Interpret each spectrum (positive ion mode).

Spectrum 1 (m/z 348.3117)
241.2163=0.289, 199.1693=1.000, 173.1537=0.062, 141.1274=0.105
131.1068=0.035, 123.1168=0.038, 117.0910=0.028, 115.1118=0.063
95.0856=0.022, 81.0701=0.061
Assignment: Ion C19H42NO4+, likely [M+NH4]+ of C19H38O4; structure open. Some main peaks are unassigned, so the spectrum may be mixed. Eluted at 688 s.

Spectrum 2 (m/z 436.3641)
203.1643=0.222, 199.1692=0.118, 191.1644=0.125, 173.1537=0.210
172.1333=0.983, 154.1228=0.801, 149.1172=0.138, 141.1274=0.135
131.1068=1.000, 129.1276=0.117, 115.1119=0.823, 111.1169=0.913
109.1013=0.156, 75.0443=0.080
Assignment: Tentative composition C23H50NO6+. This scan alone may not settle the call. Eluted at 688 s.
Annotated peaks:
- 75.0443 C3H7O2+
- 109.1013 C8H13+
- 111.1169 C8H15+
- 115.1119 C7H15O+
- 129.1276 C8H17O+
- 131.1068 C7H15O2+
- 141.1274 C9H17O+
- 149.1172 C7H17O3+
- 154.1228 C9H16NO+
- 172.1333 C9H18NO2+
- 173.1537 C10H21O2+
- 191.1644 C10H23O3+
- 199.1692 C12H23O2+
- 203.1643 C11H23O3+

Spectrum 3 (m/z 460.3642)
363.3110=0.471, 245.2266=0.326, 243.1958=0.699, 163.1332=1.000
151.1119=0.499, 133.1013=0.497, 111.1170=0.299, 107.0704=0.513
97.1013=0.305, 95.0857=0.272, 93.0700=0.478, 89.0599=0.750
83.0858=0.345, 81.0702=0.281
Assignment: Ion C25H50NO6+, likely [M+NH4]+ of C25H46O6; structure open. This scan alone may not settle the call. Eluted at 689 s.
Annotated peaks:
- 81.0702 C6H9+
- 83.0858 C6H11+
- 93.0700 C7H9+
- 95.0857 C7H11+
- 97.1013 C7H13+
- 107.0704 C4H11O3+
- 111.1170 C8H15+
- 133.1013 C10H13+
- 151.1119 C10H15O+
- 163.1332 C8H19O3+
- 243.1958 C14H27O3+
- 245.2266 C18H29+
- 363.3110 C20H43O5+ loss of C5H7NO

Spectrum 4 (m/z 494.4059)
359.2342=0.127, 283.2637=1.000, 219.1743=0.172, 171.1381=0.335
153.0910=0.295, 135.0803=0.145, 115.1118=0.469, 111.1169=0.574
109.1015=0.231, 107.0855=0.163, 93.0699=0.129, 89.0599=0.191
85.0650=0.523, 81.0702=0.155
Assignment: Tentative formulas, best first: C26H56NO7+ (86% of fragment height). If C26H56NO7+: peaks explained: 219.1743 C15H23O+, 171.1381 C10H19O2+, 153.0910 C9H13O2+, 135.0803 C9H11O+, 115.1118 C7H15O+, 111.1169 C8H15+, 109.1015 C8H13+, 107.0855 C8H11+, 93.0699 C7H9+, 85.0650 C5H9O+, 81.0702 C6H9+. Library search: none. Eluted at 690 s.

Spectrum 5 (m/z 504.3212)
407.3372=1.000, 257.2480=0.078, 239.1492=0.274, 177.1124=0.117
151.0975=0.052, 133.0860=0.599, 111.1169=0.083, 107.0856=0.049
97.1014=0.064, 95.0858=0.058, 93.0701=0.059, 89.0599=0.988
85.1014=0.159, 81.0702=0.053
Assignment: [M+NH4]+ of C22H46O9S; probably C12-alkyl-5-ethoxy-sulfate, CCCCCCCCCCCCOCCOCCOCCOCCOCCOS(=O)(=O)O or a near isomer. Likely class: Organic sulfuric acids and derivatives. Eluted at 692 s.
Annotated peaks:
- 81.0702 C6H9+
- 85.1014 C6H13+
- 89.0599 C4H9O2+
- 93.0701 C7H9+
- 95.0858 C7H11+
- 97.1014 C7H13+
- 107.0856 C8H11+
- 111.1169 C8H15+
- 133.0860 C6H13O3+
- 151.0975 C6H15O4+
- 177.1124 C8H17O4+
- 239.1492 C10H23O6+
- 257.2480 C16H33O2+
- 407.3372 C22H47O6+ loss of H3NO3S
Candidates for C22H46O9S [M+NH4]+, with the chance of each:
- C12-alkyl-5-ethoxy-sulfate, CCCCCCCCCCCCOCCOCCOCCOCCOCCOS(=O)(=O)O 73%
- not listed 27%

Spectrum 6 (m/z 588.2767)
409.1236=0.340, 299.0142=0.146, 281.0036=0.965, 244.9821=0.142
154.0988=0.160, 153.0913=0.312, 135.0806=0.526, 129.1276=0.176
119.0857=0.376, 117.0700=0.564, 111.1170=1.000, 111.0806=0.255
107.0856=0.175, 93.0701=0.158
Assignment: Fragments with one fitting formula: 153.0913 C9H13O2+, 135.0806 C9H11O+, 129.1276 C8H17O+, 119.0857 C9H11+, 117.0700 C9H9+, 111.1170 C8H15+, 111.0806 C7H11O+, 107.0856 C8H11+, 93.0701 C7H9+. No formula scored well. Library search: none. Eluted at 693 s.

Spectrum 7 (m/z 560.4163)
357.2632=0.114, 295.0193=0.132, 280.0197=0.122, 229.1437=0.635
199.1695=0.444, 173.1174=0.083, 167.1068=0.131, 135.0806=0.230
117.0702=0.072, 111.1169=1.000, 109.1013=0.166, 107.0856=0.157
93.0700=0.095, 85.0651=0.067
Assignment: Ion C30H58NO8+, likely [M+NH4]+ of C30H54O8; structure open. Eluted at 694 s.
Annotated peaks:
- 85.0651 C5H9O+
- 93.0700 C7H9+
- 107.0856 C8H11+
- 109.1013 C8H13+
- 111.1169 C8H15+
- 117.0702 C9H9+
- 135.0806 C9H11O+
- 167.1068 C10H15O2+
- 173.1174 C9H17O3+
- 199.1695 C12H23O2+
- 229.1437 C12H21O4+
- 357.2632 C20H37O5+

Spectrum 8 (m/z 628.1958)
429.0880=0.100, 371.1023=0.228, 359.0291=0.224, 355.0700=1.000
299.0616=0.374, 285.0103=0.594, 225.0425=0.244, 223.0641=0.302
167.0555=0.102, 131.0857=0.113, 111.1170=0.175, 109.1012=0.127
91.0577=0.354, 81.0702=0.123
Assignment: Reads as siloxane background ion. Eluted at 694 s.

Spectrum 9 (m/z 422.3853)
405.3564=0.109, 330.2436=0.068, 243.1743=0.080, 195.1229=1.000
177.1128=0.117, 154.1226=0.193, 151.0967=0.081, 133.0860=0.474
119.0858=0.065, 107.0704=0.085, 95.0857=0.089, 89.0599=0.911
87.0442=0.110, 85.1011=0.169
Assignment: Fragments with one fitting formula: 154.1226 C9H16NO+, 151.0967 C6H15O4+, 133.0860 C6H13O3+, 119.0858 C9H11+, 107.0704 C4H11O3+, 95.0857 C7H11+, 89.0599 C4H9O2+, 87.0442 C4H7O2+, 85.1011 C6H13+. No formula scored well. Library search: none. Eluted at 695 s.

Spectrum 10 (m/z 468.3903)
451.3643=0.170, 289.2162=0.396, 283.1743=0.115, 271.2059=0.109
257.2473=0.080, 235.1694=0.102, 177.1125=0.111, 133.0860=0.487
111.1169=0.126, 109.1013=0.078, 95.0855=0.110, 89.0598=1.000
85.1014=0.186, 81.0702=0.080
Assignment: Tentative composition C24H54NO7+. Eluted at 695 s.
Annotated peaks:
- 81.0702 C6H9+
- 85.1014 C6H13+
- 95.0855 C7H11+
- 109.1013 C8H13+
- 111.1169 C8H15+
- 235.1694 C15H23O2+
- 257.2473 C16H33O2+
- 451.3643 C24H51O7+ loss of NH3
Candidates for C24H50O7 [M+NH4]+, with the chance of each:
- Hexaethylene glycol monododecyl ether, CCCCCCCCCCCCOCCOCCOCCOCCOCCOCCO 19%
- not listed 81%

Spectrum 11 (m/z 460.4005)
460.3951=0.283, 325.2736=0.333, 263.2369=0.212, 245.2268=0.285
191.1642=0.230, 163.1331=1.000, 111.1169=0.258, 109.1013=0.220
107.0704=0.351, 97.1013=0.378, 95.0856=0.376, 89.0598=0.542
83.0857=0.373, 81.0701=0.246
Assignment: Tentative composition C26H54NO5+. This ion alone may not settle the call. Eluted at 695 s.
Annotated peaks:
- 81.0701 C6H9+
- 83.0857 C6H11+
- 95.0856 C7H11+
- 97.1013 C7H13+
- 107.0704 C4H11O3+
- 109.1013 C8H13+
- 111.1169 C8H15+
- 163.1331 C8H19O3+
- 191.1642 C10H23O3+
- 245.2268 C18H29+
- 460.3951 precursor

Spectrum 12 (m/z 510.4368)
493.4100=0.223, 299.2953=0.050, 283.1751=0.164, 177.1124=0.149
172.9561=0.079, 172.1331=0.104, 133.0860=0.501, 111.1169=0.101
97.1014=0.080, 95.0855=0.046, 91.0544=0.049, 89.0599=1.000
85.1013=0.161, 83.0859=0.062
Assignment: Tentatively CCCCCCCCCCCCCCCOCCOCCOCCOCCOCCOCCO or a related isomer (C27H56O7, [M+NH4]+). Eluted at 697 s.
Annotated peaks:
- 83.0859 C6H11+
- 85.1013 C6H13+
- 91.0544 C7H7+
- 95.0855 C7H11+
- 97.1014 C7H13+
- 111.1169 C8H15+
- 172.1331 C9H18NO2+
- 283.1751 C12H27O7+
- 493.4100 C27H57O7+ loss of NH3
Candidates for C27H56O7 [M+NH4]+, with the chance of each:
- CCCCCCCCCCCCCCCOCCOCCOCCOCCOCCOCCO 51%
- not listed 49%

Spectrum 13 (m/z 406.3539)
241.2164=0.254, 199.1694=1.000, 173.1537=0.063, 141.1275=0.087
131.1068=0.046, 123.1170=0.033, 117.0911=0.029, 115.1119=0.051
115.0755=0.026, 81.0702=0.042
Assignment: Ion C22H48NO5+, likely [M+NH4]+ of C22H44O5; structure open. This scan alone may not settle the call. Eluted at 698 s.
Annotated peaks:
- 81.0702 C6H9+
- 115.1119 C7H15O+
- 131.1068 C7H15O2+
- 141.1275 C9H17O+
- 173.1537 C10H21O2+
- 199.1694 C12H23O2+
Candidates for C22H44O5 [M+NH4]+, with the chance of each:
- CCCCCCCCCCCC(=O)OC(C)COC(C)COC(C)COC 6%
- 2-[2-(2-methoxypropoxy)propoxy]propyl dodecanoate, CCCCCCCCCCCC(=O)OCC(C)OCC(C)OCC(C)OC 6%
- not listed 88%

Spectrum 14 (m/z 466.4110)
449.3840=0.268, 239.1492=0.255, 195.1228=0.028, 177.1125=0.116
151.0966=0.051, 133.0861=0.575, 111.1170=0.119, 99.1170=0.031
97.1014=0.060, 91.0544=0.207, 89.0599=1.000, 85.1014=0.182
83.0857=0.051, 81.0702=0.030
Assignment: Tentatively CCCCCCCCCCCCCCCOCCOCCOCCOCCOCCO or a related isomer (C25H52O6, [M+NH4]+). Likely class: Organooxygen compounds. Eluted at 698 s.
Annotated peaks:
- 83.0857 C6H11+
- 85.1014 C6H13+
- 91.0544 C7H7+
- 97.1014 C7H13+
- 111.1170 C8H15+
- 151.0966 C6H15O4+
- 239.1492 C10H23O6+
- 449.3840 C25H53O6+ loss of NH3
Candidates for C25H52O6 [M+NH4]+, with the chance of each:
- CCCCCCCCCCCCCCCOCCOCCOCCOCCOCCO 52%
- not listed 48%

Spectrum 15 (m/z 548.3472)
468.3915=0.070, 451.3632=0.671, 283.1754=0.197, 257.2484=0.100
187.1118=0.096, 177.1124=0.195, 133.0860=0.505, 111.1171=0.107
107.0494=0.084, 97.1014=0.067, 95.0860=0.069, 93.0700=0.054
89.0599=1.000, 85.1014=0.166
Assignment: Tentatively CCCCCCCCCCCCOCCOCCOCCOCCOCCOCCOS(=O)(=O)O or a related isomer (C24H50O10S, [M+NH4]+). Eluted at 699 s.
Annotated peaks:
- 85.1014 C6H13+
- 89.0599 C4H9O2+
- 93.0700 C7H9+
- 95.0860 C7H11+
- 97.1014 C7H13+
- 107.0494 C7H7O+
- 111.1171 C8H15+
- 133.0860 C6H13O3+
- 177.1124 C8H17O4+
- 187.1118 C13H15O+
- 257.2484 C16H33O2+
- 283.1754 C12H27O7+
- 451.3632 C24H51O7+ loss of H3NO3S
Candidates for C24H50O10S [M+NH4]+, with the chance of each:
- CCCCCCCCCCCCOCCOCCOCCOCCOCCOCCOS(=O)(=O)O 67%
- not listed 33%

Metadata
Source given for the study: environmental samples
Instrument: Q Exactive
Preparation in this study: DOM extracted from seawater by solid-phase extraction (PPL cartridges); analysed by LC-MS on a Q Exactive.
Sample metadata: material: coral reef seawater dissolved organic matter; method: Q Exactive LC-MS; extract: solid-phase extraction (PPL); setting: coral reef
Dataset: DOM - Curacao Coral Reef
MassIVE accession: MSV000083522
